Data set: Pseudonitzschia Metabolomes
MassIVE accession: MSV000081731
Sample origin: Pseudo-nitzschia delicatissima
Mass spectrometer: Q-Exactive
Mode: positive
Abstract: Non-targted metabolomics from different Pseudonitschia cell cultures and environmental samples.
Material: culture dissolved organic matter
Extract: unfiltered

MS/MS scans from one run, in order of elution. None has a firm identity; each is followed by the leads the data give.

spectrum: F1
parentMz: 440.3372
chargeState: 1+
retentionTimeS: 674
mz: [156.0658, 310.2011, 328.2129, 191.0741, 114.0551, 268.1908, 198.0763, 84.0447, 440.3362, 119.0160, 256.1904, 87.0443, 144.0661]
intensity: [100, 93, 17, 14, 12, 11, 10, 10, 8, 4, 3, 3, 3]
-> Tentative composition C25H46NO5+. (p = 0.82).
Peaks: 84.0447 C4H6NO+; 114.0551 C5H8NO2+; 156.0658 C7H10NO3+; 198.0763 C9H12NO4+; 268.1908 C15H26NO3+; 310.2011 C17H28NO4+; 328.2129 C17H30NO5+; 440.3362 precursor

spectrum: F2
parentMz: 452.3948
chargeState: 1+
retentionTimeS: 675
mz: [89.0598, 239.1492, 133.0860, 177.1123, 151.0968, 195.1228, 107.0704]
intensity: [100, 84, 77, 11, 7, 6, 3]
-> [M+NH4]+ of C24H50O6; probably CCCCCCCCCCCCCCOCCOCCOCCOCCOCCO or a near isomer. Likely class: Organooxygen compounds. (p = 0.75).
Ranked candidates for C24H50O6 [M+NH4]+: CCCCCCCCCCCCCCOCCOCCOCCOCCOCCO (75%); none of these (25%)
Peaks: 151.0968 C6H15O4+; 195.1228 C8H19O5+; 239.1492 C10H23O6+

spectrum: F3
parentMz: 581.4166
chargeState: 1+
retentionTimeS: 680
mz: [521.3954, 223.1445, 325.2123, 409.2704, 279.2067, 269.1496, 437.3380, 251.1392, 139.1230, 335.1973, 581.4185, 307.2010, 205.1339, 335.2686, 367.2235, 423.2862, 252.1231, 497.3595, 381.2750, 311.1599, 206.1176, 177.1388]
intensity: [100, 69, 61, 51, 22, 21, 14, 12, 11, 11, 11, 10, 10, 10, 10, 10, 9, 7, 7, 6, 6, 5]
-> Tentative composition C32H57N2O7+. Another ion of the same compound would help confirm this. (p = 0.80).
Peaks: 139.1230 C8H15N2+; 177.1388 C11H17N2+; 205.1339 C12H17N2O+; 206.1176 C12H16NO2+; 223.1445 C12H19N2O2+; 251.1392 C13H19N2O3+; 252.1231 C13H18NO4+; 269.1496 C13H21N2O4+; 279.2067 C16H27N2O2+; 307.2010 C17H27N2O3+; 311.1599 C15H23N2O5+; 325.2123 C17H29N2O4+; 335.1973 C18H27N2O4+; 335.2686 C20H35N2O2+; 367.2235 C19H31N2O5+; 381.2750 C21H37N2O4+; 409.2704 C22H37N2O5+; 423.2862 C23H39N2O5+; 437.3380 C25H45N2O4+; 497.3595 C27H49N2O6+ loss of C5H8O; 521.3954 C30H53N2O5+ loss of C2H4O2; 581.4185 precursor

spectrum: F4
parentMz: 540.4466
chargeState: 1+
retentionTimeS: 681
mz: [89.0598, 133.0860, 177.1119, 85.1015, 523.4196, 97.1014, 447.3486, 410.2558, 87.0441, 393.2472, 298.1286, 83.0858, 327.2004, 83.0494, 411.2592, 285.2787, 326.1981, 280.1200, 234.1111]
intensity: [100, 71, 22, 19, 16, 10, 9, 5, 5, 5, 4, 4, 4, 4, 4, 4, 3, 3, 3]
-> Tentatively CCCCCCCCCCCCCCOCCOCCOCCOCCOCCOCCOCCO or a related isomer (C28H58O8, [M+NH4]+). Likely class: Organooxygen compounds. (p = 0.50).
Ranked candidates for C28H58O8 [M+NH4]+: CCCCCCCCCCCCCCOCCOCCOCCOCCOCCOCCOCCO (50%); none of these (50%)
Peaks: 83.0858 C6H11+; 85.1015 C6H13+; 87.0441 C4H7O2+; 97.1014 C7H13+; 327.2004 C14H31O8+; 523.4196 C28H59O8+ loss of NH3

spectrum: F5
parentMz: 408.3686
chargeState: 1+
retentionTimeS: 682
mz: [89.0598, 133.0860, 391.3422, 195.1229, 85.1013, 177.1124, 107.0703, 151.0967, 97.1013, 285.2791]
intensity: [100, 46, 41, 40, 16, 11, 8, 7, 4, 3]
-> Tentatively 2-[2-[2-(2-tetradecoxyethoxy)ethoxy]ethoxy]ethanol, CCCCCCCCCCCCCCOCCOCCOCCOCCO or a related isomer (C22H46O5, [M+NH4]+). Likely class: Organooxygen compounds. (p = 0.69).
Ranked candidates for C22H46O5 [M+NH4]+: 2-[2-[2-(2-tetradecoxyethoxy)ethoxy]ethoxy]ethanol, CCCCCCCCCCCCCCOCCOCCOCCOCCO (69%); none of these (31%)
Peaks: 85.1013 C6H13+; 97.1013 C7H13+; 107.0703 C4H11O3+; 151.0967 C6H15O4+; 195.1229 C8H19O5+; 391.3422 C22H47O5+ loss of NH3

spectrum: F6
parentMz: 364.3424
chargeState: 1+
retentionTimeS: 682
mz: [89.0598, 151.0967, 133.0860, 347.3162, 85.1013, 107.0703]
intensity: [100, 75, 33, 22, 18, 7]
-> Tentatively 2-[2-(2-tetradecoxyethoxy)ethoxy]ethanol, CCCCCCCCCCCCCCOCCOCCOCCO or a related isomer (C20H42O4, [M+NH4]+). Likely class: Organooxygen compounds. (p = 0.61).
Ranked candidates for C20H42O4 [M+NH4]+: 2-[2-(2-tetradecoxyethoxy)ethoxy]ethanol, CCCCCCCCCCCCCCOCCOCCOCCO (61%); none of these (39%)
Peaks: 85.1013 C6H13+; 107.0703 C4H11O3+; 151.0967 C6H15O4+; 347.3162 C20H43O4+ loss of NH3

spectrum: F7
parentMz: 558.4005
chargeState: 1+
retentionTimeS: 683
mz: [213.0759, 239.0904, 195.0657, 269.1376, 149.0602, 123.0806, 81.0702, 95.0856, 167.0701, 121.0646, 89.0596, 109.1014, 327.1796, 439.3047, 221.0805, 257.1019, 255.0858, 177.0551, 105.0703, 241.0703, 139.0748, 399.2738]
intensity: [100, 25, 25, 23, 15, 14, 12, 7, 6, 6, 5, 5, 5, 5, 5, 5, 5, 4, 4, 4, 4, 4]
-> Tentative composition C30H56NO8+. (p = 0.84).
Peaks: 81.0702 C6H9+; 95.0856 C7H11+; 105.0703 C8H9+; 109.1014 C8H13+; 121.0646 C8H9O+; 123.0806 C8H11O+; 139.0748 C8H11O2+; 149.0602 C9H9O2+; 167.0701 C9H11O3+; 177.0551 C10H9O3+; 195.0657 C10H11O4+; 213.0759 C10H13O5+; 221.0805 C12H13O4+; 241.0703 C11H13O6+; 255.0858 C12H15O6+; 257.1019 C12H17O6+; 269.1376 C14H21O5+; 327.1796 C17H27O6+; 439.3047 C25H43O6+

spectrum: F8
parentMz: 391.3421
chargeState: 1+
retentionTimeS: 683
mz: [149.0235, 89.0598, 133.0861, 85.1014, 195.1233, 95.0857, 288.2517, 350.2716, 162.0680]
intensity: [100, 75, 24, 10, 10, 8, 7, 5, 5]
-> Ion formula C22H47O5+; adduct and structure open.

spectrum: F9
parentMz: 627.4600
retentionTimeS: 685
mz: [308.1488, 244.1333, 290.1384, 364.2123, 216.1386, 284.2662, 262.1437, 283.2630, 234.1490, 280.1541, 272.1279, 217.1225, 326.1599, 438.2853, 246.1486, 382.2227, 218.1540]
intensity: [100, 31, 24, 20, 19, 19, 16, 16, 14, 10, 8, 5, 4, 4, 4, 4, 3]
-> Tentative formulas, best first: C34H63N2O8+, score 0.10. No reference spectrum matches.

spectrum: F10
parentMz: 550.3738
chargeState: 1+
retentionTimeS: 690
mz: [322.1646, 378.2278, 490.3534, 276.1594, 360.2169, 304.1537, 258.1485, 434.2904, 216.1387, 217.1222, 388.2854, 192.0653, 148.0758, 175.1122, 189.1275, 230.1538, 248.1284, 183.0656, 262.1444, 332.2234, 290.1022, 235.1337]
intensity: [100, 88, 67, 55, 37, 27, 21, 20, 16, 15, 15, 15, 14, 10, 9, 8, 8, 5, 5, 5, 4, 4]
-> Tentative composition C31H52NO7+. (p = 0.82).
Peaks: 148.0758 C9H10NO+; 175.1122 C12H15O+; 183.0656 C9H11O4+; 189.1275 C13H17O+; 192.0653 C10H10NO3+; 216.1387 C14H18NO+; 217.1222 C14H17O2+; 230.1538 C15H20NO+; 235.1337 C14H19O3+; 248.1284 C14H18NO3+; 258.1485 C16H20NO2+; 262.1444 C15H20NO3+; 276.1594 C16H22NO3+; 290.1022 C15H16NO5+; 304.1537 C17H22NO4+; 322.1646 C17H24NO5+; 332.2234 C20H30NO3+; 360.2169 C21H30NO4+; 378.2278 C21H32NO5+; 388.2854 C24H38NO3+; 434.2904 C25H40NO5+; 490.3534 C29H48NO5+ loss of C2H4O2

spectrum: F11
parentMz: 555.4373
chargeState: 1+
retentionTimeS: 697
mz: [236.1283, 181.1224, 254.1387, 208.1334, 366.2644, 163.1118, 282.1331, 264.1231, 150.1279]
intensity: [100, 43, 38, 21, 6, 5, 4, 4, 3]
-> Tentative formulas, best first: C31H59N2O6+, score 0.81. If right, neutral C31H55NO6, [M+NH4]+. If C31H59N2O6+: fragments: 366.2644 C21H36NO4+, 282.1331 C14H20NO5+, 264.1231 C14H18NO4+, 254.1387 C13H20NO4+, 236.1283 C13H18NO3+, 208.1334 C12H18NO2+, 181.1224 C11H17O2+, 163.1118 C11H15O+. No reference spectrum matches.

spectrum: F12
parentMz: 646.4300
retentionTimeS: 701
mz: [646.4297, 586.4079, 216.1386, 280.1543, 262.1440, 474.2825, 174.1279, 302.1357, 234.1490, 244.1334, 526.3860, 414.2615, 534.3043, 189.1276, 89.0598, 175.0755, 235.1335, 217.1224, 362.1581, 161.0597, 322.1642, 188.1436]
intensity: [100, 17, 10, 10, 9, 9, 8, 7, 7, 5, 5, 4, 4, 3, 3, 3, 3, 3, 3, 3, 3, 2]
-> C35H61NNaO8+; most likely C35H61NO8 as [M+Na]+. No structure assigned. (p = 0.74).
Peaks: 161.0597 C10H9O2+; 174.1279 C12H16N+; 175.0755 C11H11O2+; 188.1436 C13H18N+; 189.1276 C13H17O+; 216.1386 C14H18NO+; 217.1224 C14H17O2+; 234.1490 C14H20NO2+; 235.1335 C14H19O3+; 244.1334 C15H18NO2+; 262.1440 C15H20NO3+; 280.1543 C15H22NO4+; 302.1357 C15H21NNaO4+; 322.1642 C17H24NO5+; 362.1581 C17H25NNaO6+; 414.2615 C23H37NNaO4+; 474.2825 C25H41NNaO6+; 526.3860 C31H53NNaO4+; 534.3043 C27H45NNaO8+; 586.4079 C33H57NNaO6+ loss of C2H4O2; 646.4297 precursor

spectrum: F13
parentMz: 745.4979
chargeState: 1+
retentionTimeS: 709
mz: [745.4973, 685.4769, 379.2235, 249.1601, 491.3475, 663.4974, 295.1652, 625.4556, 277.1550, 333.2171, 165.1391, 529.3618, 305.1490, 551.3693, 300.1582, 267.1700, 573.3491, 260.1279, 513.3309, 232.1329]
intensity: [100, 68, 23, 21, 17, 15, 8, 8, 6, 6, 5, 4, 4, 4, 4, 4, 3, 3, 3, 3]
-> C40H70N2NaO9+; most likely C40H70N2O9 as [M+Na]+. No structure assigned. (p = 0.71).
Peaks: 165.1391 C10H17N2+; 232.1329 C14H18NO2+; 249.1601 C14H21N2O2+; 260.1279 C15H18NO3+; 267.1700 C14H23N2O3+; 277.1550 C15H21N2O3+; 295.1652 C15H23N2O4+; 300.1582 C16H23NNaO3+; 305.1490 C16H21N2O4+; 333.2171 C19H29N2O3+; 513.3309 C28H46N2NaO5+; 529.3618 C29H50N2NaO5+; 663.4974 C38H67N2O7+ loss of C2H3NaO2; 685.4769 C38H66N2NaO7+ loss of C2H4O2; 745.4973 precursor

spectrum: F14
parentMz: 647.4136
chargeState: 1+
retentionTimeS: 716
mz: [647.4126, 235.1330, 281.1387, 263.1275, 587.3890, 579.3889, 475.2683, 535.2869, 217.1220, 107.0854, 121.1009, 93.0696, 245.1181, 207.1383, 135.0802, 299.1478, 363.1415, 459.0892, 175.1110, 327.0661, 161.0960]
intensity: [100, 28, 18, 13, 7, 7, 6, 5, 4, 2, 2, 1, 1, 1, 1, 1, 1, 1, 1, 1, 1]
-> Tentative composition C35H60NaO9+. (p = 0.76).
Peaks: 93.0696 C7H9+; 107.0854 C8H11+; 121.1009 C9H13+; 135.0802 C9H11O+; 207.1383 C13H19O2+; 217.1220 C14H17O2+; 235.1330 C14H19O3+; 245.1181 C15H17O3+; 263.1275 C15H19O4+; 281.1387 C15H21O5+; 299.1478 C13H24NaO6+; 475.2683 C25H40NaO7+; 535.2869 C27H44NaO9+; 647.4126 precursor

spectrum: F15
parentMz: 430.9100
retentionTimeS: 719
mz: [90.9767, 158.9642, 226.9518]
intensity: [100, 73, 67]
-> Reads as inorganic or metal-containing ion. (p = 0.80)

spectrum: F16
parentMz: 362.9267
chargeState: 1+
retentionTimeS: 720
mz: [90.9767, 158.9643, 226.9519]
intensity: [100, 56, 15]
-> Reads as salt cluster ion (C5H5O10Na6+). (p = 0.94)

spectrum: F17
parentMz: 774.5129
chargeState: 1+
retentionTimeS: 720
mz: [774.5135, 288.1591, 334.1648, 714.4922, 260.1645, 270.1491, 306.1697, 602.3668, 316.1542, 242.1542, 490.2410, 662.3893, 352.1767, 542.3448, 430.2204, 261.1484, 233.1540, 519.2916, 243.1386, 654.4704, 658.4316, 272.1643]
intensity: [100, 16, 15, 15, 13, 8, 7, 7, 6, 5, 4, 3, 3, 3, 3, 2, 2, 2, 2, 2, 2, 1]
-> Mass differences fit C2H4O2 to 714.4922. Formula: undetermined. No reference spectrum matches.

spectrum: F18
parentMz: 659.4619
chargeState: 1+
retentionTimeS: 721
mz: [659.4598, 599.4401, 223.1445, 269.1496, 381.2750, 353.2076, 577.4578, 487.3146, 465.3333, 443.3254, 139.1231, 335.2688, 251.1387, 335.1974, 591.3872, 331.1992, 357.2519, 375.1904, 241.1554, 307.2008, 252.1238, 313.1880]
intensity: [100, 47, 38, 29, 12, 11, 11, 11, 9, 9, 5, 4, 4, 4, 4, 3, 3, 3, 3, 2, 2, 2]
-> C36H64N2NaO7+; most likely C36H64N2O7 as [M+Na]+. No structure assigned. (p = 0.88).
Peaks: 139.1231 C8H15N2+; 223.1445 C12H19N2O2+; 241.1554 C12H21N2O3+; 251.1387 C13H19N2O3+; 252.1238 C13H18NO4+; 269.1496 C13H21N2O4+; 307.2008 C17H27N2O3+; 313.1880 C17H26N2NaO2+; 331.1992 C17H28N2NaO3+; 335.2688 C20H35N2O2+; 357.2519 C20H34N2NaO2+; 375.1904 C18H28N2NaO5+; 381.2750 C21H37N2O4+; 443.3254 C25H44N2NaO3+; 487.3146 C26H44N2NaO5+; 599.4401 C34H60N2NaO5+ loss of C2H4O2; 659.4598 precursor

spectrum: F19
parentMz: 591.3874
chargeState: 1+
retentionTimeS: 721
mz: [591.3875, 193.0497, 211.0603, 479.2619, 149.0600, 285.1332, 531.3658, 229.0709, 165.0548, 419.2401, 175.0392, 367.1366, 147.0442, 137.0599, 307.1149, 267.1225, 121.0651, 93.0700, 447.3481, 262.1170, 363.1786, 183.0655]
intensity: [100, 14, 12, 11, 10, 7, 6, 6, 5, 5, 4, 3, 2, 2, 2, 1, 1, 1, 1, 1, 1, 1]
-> Tentative composition C32H56NaO8+. (p = 0.68).
Peaks: 93.0700 C7H9+; 121.0651 C8H9O+; 137.0599 C8H9O2+; 147.0442 C9H7O2+; 149.0600 C9H9O2+; 165.0548 C9H9O3+; 175.0392 C10H7O3+; 183.0655 C9H11O4+; 193.0497 C10H9O4+; 211.0603 C10H11O5+; 229.0709 C10H13O6+; 267.1225 C14H19O5+; 285.1332 C14H21O6+; 307.1149 C14H20NaO6+; 363.1786 C18H28NaO6+; 367.1366 C16H24NaO8+; 419.2401 C22H36NaO6+; 447.3481 C28H47O4+; 479.2619 C24H40NaO8+; 531.3658 C30H52NaO6+ loss of C2H4O2; 591.3875 precursor

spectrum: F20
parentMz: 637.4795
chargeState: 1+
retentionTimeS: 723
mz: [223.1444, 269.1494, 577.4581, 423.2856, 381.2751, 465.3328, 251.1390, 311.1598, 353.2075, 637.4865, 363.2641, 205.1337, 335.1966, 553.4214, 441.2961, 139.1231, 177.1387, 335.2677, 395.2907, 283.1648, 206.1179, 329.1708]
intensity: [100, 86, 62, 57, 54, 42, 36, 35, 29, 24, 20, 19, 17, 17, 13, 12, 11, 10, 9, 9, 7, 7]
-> C36H65N2O7+; most likely C36H64N2O7 as [M+H]+. No structure assigned. Another ion of the same compound would help confirm this. (p = 0.82).
Peaks: 139.1231 C8H15N2+; 177.1387 C11H17N2+; 205.1337 C12H17N2O+; 206.1179 C12H16NO2+; 223.1444 C12H19N2O2+; 251.1390 C13H19N2O3+; 269.1494 C13H21N2O4+; 283.1648 C14H23N2O4+; 311.1598 C15H23N2O5+; 329.1708 C15H25N2O6+; 335.1966 C18H27N2O4+; 353.2075 C18H29N2O5+; 363.2641 C21H35N2O3+; 381.2751 C21H37N2O4+; 395.2907 C22H39N2O4+; 423.2856 C23H39N2O5+; 441.2961 C23H41N2O6+; 465.3328 C26H45N2O5+; 553.4214 C31H57N2O6+ loss of C5H8O; 577.4581 C34H61N2O5+ loss of C2H4O2; 637.4865 precursor

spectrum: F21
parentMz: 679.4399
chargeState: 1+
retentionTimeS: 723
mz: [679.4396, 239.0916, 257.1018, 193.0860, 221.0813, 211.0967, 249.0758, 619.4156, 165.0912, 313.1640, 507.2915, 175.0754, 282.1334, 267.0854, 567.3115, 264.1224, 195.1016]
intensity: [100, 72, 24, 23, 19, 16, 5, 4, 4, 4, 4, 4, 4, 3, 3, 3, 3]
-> Tentative composition C36H64NaO10+. (p = 0.54).
Peaks: 165.0912 C10H13O2+; 175.0754 C11H11O2+; 193.0860 C11H13O3+; 211.0967 C11H15O4+; 221.0813 C12H13O4+; 239.0916 C12H15O5+; 249.0758 C13H13O5+; 257.1018 C12H17O6+; 313.1640 C16H25O6+; 507.2915 C26H44NaO8+; 679.4396 precursor

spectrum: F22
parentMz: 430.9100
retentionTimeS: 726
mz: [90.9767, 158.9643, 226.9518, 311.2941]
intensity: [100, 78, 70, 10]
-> Reads as inorganic or metal-containing ion. (p = 0.80)
